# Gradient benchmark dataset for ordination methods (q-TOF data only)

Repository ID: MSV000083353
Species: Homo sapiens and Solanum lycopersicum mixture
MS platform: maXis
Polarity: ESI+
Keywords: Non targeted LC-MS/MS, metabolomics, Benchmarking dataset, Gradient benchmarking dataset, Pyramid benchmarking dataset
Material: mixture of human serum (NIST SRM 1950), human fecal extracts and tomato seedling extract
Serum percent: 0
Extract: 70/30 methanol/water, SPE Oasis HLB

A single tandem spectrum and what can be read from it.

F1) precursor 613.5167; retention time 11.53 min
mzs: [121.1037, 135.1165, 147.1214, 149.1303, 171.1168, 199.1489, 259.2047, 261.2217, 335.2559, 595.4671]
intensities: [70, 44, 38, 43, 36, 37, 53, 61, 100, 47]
ion: [null, "C10H15+", null, null, "C13H15+", "C15H19+", "C18H27O+", "C18H29O+", "C21H35O3+", null]
ID: Ion formula probably C40H69O4+.
